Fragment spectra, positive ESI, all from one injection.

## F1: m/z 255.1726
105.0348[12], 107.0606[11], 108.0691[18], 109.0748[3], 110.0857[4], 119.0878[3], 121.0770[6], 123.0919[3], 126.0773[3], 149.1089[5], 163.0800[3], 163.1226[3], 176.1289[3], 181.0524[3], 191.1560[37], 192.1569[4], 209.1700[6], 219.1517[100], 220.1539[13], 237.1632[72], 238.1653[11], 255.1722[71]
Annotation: Ion C13H23N2O3+, likely [M+H]+ of C13H22N2O3; structure open. RT = 149 s.
Structure candidates for C13H22N2O3 [M+H]+, most likely first: O=C(O)CCCCCCCCC(O)c1cnc[nH]1 (in silico) 0.11; not listed 0.89
Peaks: 105.0348 C7H5O+; 107.0606 C6H7N2+; 121.0770 C7H9N2+; 149.1089 C9H13N2+; 191.1560 C12H19N2+ loss of CH2O2 + H2O; 219.1517 C13H19N2O+ loss of 2 H2O; 255.1722 C13H23N2O3+ precursor

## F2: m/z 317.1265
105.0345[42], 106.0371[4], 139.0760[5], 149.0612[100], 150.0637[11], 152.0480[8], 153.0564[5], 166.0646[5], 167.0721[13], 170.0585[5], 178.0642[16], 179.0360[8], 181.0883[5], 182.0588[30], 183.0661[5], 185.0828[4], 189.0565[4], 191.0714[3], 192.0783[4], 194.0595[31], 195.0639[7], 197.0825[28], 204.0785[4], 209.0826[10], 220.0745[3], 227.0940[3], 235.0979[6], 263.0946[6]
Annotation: [M+H]+ of C18H18O5, probably Diethylene glycol dibenzoate, O=C(OCCOCCOC(=O)c1ccccc1)c1ccccc1. What was isolated is the M+2 isotope of that ion. RT = 152 s

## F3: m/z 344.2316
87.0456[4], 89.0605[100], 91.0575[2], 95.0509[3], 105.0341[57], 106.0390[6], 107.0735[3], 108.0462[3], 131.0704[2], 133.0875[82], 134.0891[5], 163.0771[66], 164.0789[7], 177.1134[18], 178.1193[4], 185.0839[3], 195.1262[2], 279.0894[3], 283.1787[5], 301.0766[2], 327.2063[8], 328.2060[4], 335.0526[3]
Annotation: [M+NH4]+ of C14H30O8, probably heptaethylene glycol, OCCOCCOCCOCCOCCOCCOCCO. Likely class: Organooxygen compounds. RT = 157 s.
Structure candidates for C14H30O8 [M+NH4]+, most likely first: heptaethylene glycol, OCCOCCOCCOCCOCCOCCOCCO 0.88; not listed 0.12
Peaks: 87.0456 C4H7O2+; 89.0605 C4H9O2+ (*CCOCCO); 105.0341 C7H5O+; 133.0875 C6H13O3+ (*CCOCCOCCO); 163.0771 C10H11O2+; 177.1134 C8H17O4+ (*CCOCCOCCOCCO); 283.1787 C12H27O7+ (*OCCOCCOCCOCCOCCOCCO)

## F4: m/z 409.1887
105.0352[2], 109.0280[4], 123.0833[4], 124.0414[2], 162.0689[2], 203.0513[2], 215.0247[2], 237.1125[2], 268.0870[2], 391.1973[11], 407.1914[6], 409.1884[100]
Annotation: Best ion formula, uncertain: C19H30NaO8+. A better scan would help confirm this. RT = 164 s

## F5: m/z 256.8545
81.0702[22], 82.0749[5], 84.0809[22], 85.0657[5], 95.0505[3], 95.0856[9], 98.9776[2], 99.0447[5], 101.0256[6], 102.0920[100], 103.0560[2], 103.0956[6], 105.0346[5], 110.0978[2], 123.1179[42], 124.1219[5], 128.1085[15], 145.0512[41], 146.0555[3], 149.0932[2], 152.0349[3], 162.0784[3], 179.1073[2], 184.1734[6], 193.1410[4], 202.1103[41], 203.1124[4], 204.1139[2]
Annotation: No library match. No confident formula. RT = 165 s

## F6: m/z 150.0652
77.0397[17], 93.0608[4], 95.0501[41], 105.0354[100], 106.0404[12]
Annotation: Ion C7H8N3O+, likely [M+H]+ of C7H7N3O; structure open. Much of the strong signal is not assigned to this ion. RT = 168 s

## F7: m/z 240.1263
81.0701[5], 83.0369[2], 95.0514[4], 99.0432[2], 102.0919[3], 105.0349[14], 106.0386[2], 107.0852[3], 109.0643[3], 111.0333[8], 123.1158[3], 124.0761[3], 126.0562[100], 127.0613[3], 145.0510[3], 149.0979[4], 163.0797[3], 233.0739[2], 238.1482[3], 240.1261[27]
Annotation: Best ion formula, uncertain: C12H18NO4+. A better scan would help confirm this. RT = 168 s.
Peaks: 81.0701 C6H9+; 105.0349 C7H5O+; 126.0562 C6H8NO2+; 149.0979 C10H13O+ loss of C2H5NO3; 240.1261 C12H18NO4+ precursor

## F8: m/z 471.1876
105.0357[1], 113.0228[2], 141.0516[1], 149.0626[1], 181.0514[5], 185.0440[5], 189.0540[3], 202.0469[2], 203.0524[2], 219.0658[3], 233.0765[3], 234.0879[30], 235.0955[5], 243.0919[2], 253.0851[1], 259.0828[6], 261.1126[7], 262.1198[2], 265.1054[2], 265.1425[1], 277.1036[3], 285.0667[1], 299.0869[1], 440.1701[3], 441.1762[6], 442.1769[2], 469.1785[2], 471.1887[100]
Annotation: Ion C20H32NaO11+, likely [M+Na]+ of C20H32O11; structure open. A better scan would help confirm this. RT = 169 s.
Structure candidates for C20H32O11 [M+Na]+, most likely first: COc1cc(OC(CO)COC2OC(CO)C(O)C(O)C2O)c(OC)cc1CCCO 0.23; COc1cc(CCCO)cc(OC)c1OC(CO)COC1OC(CO)C(O)C(O)C1O (in silico) 0.10; not listed 0.67
Peaks: 141.0516 C5H10NaO3+; 181.0514 C9H9O4+; 203.0524 C6H12NaO6+; 233.0765 C11H14NaO4+; 259.0828 C11H15O7+; 261.1126 C13H18NaO4+; 277.1036 C13H18NaO5+; 441.1762 C19H30NaO10+ loss of CH2O; 471.1887 C20H32NaO11+ precursor

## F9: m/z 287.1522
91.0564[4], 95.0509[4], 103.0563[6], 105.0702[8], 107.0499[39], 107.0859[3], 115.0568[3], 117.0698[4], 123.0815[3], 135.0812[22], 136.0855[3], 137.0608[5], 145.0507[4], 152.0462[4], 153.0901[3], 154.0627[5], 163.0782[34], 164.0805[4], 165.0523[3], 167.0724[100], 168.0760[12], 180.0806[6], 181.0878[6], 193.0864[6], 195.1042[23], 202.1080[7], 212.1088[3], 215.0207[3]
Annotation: [M+H]+ of C14H22O6; best candidate, uncertain: COc1cc(CCCO)cc(OC)c1OC(CO)CO. Likely class: Benzene and substituted derivatives. RT = 169 s.
Structure candidates for C14H22O6 [M+H]+, most likely first: COc1cc(CCCO)cc(OC)c1OC(CO)CO 0.63; not listed 0.37
Peaks: 103.0563 C8H7+; 105.0702 C8H9+; 107.0499 C7H7O+; 117.0698 C9H9+; 135.0812 C9H11O+; 137.0608 C8H9O2+; 167.0724 C9H11O3+; 181.0878 C10H13O3+; 193.0864 C11H13O3+ loss of C3H10O3; 195.1042 C11H15O3+ loss of C3H8O3

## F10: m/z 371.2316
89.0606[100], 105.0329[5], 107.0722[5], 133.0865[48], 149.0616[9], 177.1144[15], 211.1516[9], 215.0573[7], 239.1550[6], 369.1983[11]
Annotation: [M+H]+ of C16H34O9, probably Octaethylene glycol, OCCOCCOCCOCCOCCOCCOCCOCCO. Likely class: Organooxygen compounds. RT = 170 s.
Structure candidates for C16H34O9 [M+H]+, most likely first: Octaethylene glycol, OCCOCCOCCOCCOCCOCCOCCOCCO 0.90; not listed 0.10
Peaks: 89.0606 C4H9O2+ (*CCOCCO); 105.0329 C7H5O+; 107.0722 C4H11O3+ (*OCCOCCO); 133.0865 C6H13O3+ (*CCOCCOCCO); 149.0616 C9H9O2+; 177.1144 C8H17O4+ (*CCOCCOCCOCCO)

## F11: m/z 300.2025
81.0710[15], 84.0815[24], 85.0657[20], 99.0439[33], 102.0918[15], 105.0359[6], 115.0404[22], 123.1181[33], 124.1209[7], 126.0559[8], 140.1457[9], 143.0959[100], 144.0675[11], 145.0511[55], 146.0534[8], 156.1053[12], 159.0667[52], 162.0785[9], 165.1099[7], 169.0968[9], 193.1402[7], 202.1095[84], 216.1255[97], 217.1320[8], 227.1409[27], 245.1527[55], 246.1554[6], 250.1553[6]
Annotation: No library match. No confident formula. Small ions: 123.1181 C9H15+, 84.0815 C5H10N+, 81.0710 C6H9+. Commonly read as 84.0815 (lysine or pipecolate immonium), though other structures fit. RT = 171 s

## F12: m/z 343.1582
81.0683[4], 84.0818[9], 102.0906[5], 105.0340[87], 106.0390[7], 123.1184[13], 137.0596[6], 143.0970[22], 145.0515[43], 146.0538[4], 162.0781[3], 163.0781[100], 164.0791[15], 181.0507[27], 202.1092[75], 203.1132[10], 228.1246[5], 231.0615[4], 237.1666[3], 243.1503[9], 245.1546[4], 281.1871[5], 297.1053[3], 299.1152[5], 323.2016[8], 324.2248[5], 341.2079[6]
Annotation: Composition C20H23O5+; not identified further. A better scan would help confirm this. Much of the strong signal is not assigned to this ion. RT = 174 s

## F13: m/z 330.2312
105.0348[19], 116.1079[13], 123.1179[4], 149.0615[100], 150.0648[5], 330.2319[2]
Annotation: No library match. Formula candidates: C16H33N3O2P+, score 0.43; C17H32NO5+, score 0.10. RT = 174 s

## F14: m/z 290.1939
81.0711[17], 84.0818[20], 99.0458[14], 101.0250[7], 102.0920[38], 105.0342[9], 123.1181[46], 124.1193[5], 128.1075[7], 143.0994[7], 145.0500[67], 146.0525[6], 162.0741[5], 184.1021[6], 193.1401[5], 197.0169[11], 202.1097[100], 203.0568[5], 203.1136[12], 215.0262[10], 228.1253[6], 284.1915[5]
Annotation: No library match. No confident formula. Small ions: 123.1181 C9H15+, 99.0458 C5H7O2+, 84.0818 C5H10N+, 81.0711 C6H9+. Commonly read as 84.0818 (lysine or pipecolate immonium), though other structures fit. RT = 175 s

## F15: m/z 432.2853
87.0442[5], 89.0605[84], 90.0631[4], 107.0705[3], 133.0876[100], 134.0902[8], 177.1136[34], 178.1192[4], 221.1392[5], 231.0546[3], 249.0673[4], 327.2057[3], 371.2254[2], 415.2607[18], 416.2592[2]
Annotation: [M+NH4]+ of C18H38O10, probably Nonaethylene glycol, OCCOCCOCCOCCOCCOCCOCCOCCOCCO. Likely class: Organooxygen compounds. RT = 178 s.
Structure candidates for C18H38O10 [M+NH4]+, most likely first: Nonaethylene glycol, OCCOCCOCCOCCOCCOCCOCCOCCOCCO 0.87; not listed 0.13
Peaks: 87.0442 C4H7O2+; 89.0605 C4H9O2+ (*CCOCCO); 133.0876 C6H13O3+ (*CCOCCOCCO); 177.1136 C8H17O4+ (*CCOCCOCCOCCO); 221.1392 C10H21O5+ (*CCOCCOCCOCCOCCO)

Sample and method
Source: Homo sapiens
Instrument: maXis
Preparation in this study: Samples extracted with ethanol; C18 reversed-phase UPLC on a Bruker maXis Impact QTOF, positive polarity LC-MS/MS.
Clinical group: healthy late preterm infant
Material: oral cavity swab
Method: C18 RP-UPLC maXis Impact positive mode
